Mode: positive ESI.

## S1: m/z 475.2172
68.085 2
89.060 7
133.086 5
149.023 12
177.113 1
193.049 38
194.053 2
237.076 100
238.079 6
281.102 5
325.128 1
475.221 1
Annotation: C22H35O11+; most likely C22H34O11 as [M+H]+. No structure assigned. (p = 0.84). RT = 8.8 min Collision energy 30.
Possible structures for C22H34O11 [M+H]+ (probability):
O=C(OCCO)c1ccc(C(=O)OCCOCCOCCOCCOCCOCCO)cc1 (in silico) (9%)
O=C(OCCOCCOCCO)c1ccc(C(=O)OCCOCCOCCOCCO)cc1 (in silico) (5%)
not listed (86%)
Peak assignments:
89.060: C4H9O2+
133.086: C6H13O3+
149.023: C8H5O3+
193.049: C10H9O4+
237.076: C12H13O5+
281.102: C14H17O6+
475.221: precursor

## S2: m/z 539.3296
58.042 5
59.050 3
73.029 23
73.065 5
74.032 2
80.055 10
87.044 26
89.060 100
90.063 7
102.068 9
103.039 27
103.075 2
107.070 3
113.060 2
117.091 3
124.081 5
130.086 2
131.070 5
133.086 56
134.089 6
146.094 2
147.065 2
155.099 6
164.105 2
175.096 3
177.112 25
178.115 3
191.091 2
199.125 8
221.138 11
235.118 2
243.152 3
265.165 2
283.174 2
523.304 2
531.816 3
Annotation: Low-mass fragments fit 133.086 C6H13O3+, 131.070 C6H11O3+, 103.039 C4H7O3+, 89.060 C4H9O2+, 87.044 C4H7O2+, 73.029 C3H5O2+. Often a marker: 133.086 (polyethylene glycol unit), 89.060 (polyethylene glycol unit); isomers are possible. No formula scored well. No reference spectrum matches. The spectrum may be mixed. RT = 8.9 min Collision energy 30.

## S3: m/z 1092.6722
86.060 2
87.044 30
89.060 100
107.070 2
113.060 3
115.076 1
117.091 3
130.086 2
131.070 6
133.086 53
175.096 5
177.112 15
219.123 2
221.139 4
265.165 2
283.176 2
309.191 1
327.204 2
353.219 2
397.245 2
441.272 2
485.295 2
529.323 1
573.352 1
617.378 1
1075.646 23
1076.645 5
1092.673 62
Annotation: [M+NH4]+ of C48H98O25; best candidate, uncertain: OCCOCCOCCOCCOCCOCCOCCOCCOCCOCCOCCOCCOCCOCCOCCOCCOCCOCCOCCOCCOCCOCCOCCOCCO. (p = 0.70). RT = 8.9 min Collision energy 30.
Possible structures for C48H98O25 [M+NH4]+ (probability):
OCCOCCOCCOCCOCCOCCOCCOCCOCCOCCOCCOCCOCCOCCOCCOCCOCCOCCOCCOCCOCCOCCOCCOCCO (70%)
not listed (30%)
Peak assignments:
87.044: C4H7O2+
89.060: C4H9O2+
131.070: C6H11O3+
133.086: C6H13O3+
175.096: C8H15O4+
177.112: C8H17O4+
1075.646: C48H99O25+ loss of NH3
1076.645: C47H98NO25+ loss of CH4
1092.673: precursor

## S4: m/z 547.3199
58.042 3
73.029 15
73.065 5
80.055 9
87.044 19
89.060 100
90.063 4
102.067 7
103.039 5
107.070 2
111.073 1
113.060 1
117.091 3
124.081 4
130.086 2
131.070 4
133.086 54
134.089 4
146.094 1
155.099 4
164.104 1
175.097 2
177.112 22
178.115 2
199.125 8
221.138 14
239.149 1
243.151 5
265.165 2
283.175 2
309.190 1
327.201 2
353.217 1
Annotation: Low-mass fragments fit 133.086 C6H13O3+, 89.060 C4H9O2+, 87.044 C4H7O2+, 73.029 C3H5O2+. Often a marker: 133.086 (polyethylene glycol unit), 89.060 (polyethylene glycol unit); isomers are possible. No formula scored well. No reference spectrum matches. The spectrum may be mixed. RT = 8.9 min Collision energy 30.

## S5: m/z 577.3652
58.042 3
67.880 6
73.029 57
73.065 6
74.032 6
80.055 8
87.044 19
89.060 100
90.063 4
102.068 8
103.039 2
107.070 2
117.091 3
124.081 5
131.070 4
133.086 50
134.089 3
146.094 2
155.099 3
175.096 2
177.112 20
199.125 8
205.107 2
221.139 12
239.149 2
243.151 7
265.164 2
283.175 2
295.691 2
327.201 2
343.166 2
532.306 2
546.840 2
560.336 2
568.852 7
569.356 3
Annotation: Likely multiply charged ion. Another ion of the same compound would help confirm this. (p = 0.90) The spectrum may be mixed. RT = 8.9 min Collision energy 30.

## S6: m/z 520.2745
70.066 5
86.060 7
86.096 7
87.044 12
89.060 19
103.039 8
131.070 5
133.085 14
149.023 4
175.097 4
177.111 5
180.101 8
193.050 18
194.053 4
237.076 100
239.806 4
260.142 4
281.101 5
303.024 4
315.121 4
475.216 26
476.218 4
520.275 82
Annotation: Best ion formula, uncertain: C24H42NO11+. (p = 0.72). RT = 8.9 min Collision energy 30.
Peak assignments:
87.044: C4H7O2+
89.060: C4H9O2+
103.039: C4H7O3+
131.070: C6H11O3+
133.085: C6H13O3+
175.097: C8H15O4+
180.101: C10H14NO2+
193.050: C10H9O4+
237.076: C12H13O5+
475.216: C22H35O11+ loss of C2H7N
520.275: precursor

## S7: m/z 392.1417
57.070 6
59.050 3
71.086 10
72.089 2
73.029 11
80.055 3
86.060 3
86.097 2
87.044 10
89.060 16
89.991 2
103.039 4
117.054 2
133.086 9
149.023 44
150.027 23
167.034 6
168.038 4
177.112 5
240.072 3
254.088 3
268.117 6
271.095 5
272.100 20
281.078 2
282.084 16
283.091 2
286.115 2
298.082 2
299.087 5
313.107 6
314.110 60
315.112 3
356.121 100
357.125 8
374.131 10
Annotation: Precursor loses 2 H2O to 356.121. Low-mass fragments fit 133.086 C6H13O3+, 89.060 C4H9O2+, 87.044 C4H7O2+, 73.029 C3H5O2+, 71.086 C5H11+, 57.070 C4H9+. Often a marker: 89.060 (polyethylene glycol unit); isomers are possible. No formula scored well. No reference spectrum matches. RT = 8.9 min Collision energy 30.

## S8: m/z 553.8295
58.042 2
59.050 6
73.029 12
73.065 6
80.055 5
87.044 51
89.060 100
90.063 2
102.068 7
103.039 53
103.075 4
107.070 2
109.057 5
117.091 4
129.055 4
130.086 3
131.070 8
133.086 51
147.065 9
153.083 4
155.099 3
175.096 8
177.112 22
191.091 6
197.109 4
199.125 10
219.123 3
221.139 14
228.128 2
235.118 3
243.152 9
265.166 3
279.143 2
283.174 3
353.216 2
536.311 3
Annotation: Low-mass fragments fit 147.065 C6H11O4+, 133.086 C6H13O3+, 131.070 C6H11O3+, 103.039 C4H7O3+, 89.060 C4H9O2+, 87.044 C4H7O2+, 73.065 C4H9O+, 73.029 C3H5O2+. Often a marker: 133.086 (polyethylene glycol unit), 89.060 (polyethylene glycol unit); isomers are possible. No formula scored well. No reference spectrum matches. RT = 8.9 min Collision energy 30.

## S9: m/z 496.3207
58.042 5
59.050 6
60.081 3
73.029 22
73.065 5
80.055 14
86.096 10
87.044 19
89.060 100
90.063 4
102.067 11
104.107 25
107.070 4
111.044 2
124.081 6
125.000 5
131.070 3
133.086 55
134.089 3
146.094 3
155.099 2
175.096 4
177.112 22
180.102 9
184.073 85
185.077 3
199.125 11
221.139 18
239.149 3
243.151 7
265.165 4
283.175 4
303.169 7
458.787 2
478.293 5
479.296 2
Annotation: Low-mass fragments fit 133.086 C6H13O3+, 104.107 C5H14NO+, 89.060 C4H9O2+, 87.044 C4H7O2+, 86.096 C5H12N+, 73.029 C3H5O2+, 59.050 C3H7O+. Often a marker: 133.086 (polyethylene glycol unit), 104.107 (choline), 89.060 (polyethylene glycol unit); isomers are possible. No formula scored well. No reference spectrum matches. The spectrum may be mixed. RT = 8.9 min Collision energy 30.

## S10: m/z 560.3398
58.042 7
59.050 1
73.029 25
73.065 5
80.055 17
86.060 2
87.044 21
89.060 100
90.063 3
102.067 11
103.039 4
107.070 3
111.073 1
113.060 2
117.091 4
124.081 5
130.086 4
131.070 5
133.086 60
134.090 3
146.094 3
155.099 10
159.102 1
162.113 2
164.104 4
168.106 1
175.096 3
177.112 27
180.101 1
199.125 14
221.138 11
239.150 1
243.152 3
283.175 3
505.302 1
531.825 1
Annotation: Likely multiply charged ion. Another ion of the same compound would help confirm this. (p = 0.90). RT = 8.9 min Collision energy 30.

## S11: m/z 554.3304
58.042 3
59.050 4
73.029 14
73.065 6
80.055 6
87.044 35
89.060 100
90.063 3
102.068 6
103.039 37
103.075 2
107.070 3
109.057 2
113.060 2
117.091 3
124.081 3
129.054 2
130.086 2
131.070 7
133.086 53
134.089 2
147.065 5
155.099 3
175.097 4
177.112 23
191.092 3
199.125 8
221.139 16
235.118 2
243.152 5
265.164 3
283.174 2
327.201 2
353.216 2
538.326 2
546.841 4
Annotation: Low-mass fragments fit 133.086 C6H13O3+, 131.070 C6H11O3+, 103.039 C4H7O3+, 89.060 C4H9O2+, 87.044 C4H7O2+, 73.065 C4H9O+, 73.029 C3H5O2+. Often a marker: 133.086 (polyethylene glycol unit), 89.060 (polyethylene glycol unit); isomers are possible. Candidate ion formulas, none certain: C29H48NO9+ (84% of fragment height). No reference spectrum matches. The spectrum may be mixed. RT = 8.9 min Collision energy 30.

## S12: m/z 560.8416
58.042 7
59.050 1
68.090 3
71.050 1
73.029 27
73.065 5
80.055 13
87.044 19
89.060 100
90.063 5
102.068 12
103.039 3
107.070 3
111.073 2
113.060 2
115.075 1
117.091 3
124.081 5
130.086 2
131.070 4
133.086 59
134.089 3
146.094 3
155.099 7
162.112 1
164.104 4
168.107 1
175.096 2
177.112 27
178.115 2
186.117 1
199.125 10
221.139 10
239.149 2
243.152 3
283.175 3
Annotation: Low-mass fragments fit 133.086 C6H13O3+, 89.060 C4H9O2+, 87.044 C4H7O2+, 73.065 C4H9O+, 73.029 C3H5O2+. Often a marker: 133.086 (polyethylene glycol unit), 89.060 (polyethylene glycol unit); isomers are possible. No formula scored well. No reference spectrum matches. The spectrum may be mixed. RT = 8.9 min Collision energy 30.

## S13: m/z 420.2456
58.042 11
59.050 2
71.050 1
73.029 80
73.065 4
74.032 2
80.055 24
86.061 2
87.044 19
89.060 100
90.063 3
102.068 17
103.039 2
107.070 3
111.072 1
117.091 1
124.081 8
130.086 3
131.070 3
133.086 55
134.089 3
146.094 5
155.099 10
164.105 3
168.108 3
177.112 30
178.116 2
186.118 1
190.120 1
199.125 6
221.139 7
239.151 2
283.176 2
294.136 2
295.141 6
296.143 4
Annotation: Low-mass fragments fit 133.086 C6H13O3+, 89.060 C4H9O2+, 87.044 C4H7O2+, 73.029 C3H5O2+. Often a marker: 133.086 (polyethylene glycol unit), 89.060 (polyethylene glycol unit); isomers are possible. No formula scored well. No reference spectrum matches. RT = 8.9 min Collision energy 30.

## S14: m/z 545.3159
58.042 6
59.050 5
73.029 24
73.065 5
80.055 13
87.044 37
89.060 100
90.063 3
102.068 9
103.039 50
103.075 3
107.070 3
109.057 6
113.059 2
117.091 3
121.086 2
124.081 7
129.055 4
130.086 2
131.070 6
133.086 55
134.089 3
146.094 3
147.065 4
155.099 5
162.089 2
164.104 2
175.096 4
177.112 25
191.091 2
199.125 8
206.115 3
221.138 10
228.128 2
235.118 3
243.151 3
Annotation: Best ion formula, uncertain: C24H49O13+. The call may need more than this one scan. (p = 0.61). RT = 8.9 min Collision energy 30.
Possible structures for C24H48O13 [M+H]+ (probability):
CC(=O)OCCOCCOCCOCCOCCOCCOCCOCCOCCOCCOCCO (in silico) (11%)
not listed (89%)
Peak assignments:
59.050: C3H7O+
73.029: C3H5O2+
73.065: C4H9O+
87.044: C4H7O2+
89.060: C4H9O2+
103.039: C4H7O3+
129.055: C6H9O3+
131.070: C6H11O3+
133.086: C6H13O3+
147.065: C6H11O4+
177.112: C8H17O4+
221.138: C10H21O5+

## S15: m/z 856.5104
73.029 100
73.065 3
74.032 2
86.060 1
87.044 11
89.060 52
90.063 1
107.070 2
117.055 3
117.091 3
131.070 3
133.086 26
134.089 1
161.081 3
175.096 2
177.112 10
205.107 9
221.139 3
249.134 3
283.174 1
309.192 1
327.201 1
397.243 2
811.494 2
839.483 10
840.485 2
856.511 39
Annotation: Best ion formula, uncertain: C37H78NO20+. (p = 0.66). RT = 9.0 min Collision energy 30.
Possible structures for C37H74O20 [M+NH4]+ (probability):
COC(=O)COCCOCCOCCOCCOCCOCCOCCOCCOCCOCCOCCOCCOCCOCCOCCOCCOCCO (27%)
O=C(O)CCOCCOCCOCCOCCOCCOCCOCCOCCOCCOCCOCCOCCOCCOCCOCCOCCOCCO (23%)
not listed (50%)
Peak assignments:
73.029: C3H5O2+
87.044: C4H7O2+
89.060: C4H9O2+
133.086: C6H13O3+
177.112: C8H17O4+
205.107: C9H17O5+
839.483: C37H75O20+ loss of NH3
856.511: precursor

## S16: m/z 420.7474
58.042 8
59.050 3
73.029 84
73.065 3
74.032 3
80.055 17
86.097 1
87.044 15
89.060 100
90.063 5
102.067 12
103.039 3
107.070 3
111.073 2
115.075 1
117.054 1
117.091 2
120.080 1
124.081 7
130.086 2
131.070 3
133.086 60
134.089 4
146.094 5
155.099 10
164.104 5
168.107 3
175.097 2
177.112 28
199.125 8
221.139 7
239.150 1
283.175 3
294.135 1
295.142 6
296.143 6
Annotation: Low-mass fragments fit 133.086 C6H13O3+, 89.060 C4H9O2+, 87.044 C4H7O2+, 73.029 C3H5O2+. Often a marker: 133.086 (polyethylene glycol unit), 89.060 (polyethylene glycol unit); isomers are possible. No formula scored well. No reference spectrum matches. The spectrum may be mixed. RT = 9.0 min Collision energy 30.

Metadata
MS platform: Thermo Scientific Q Exactive Plus
Accession: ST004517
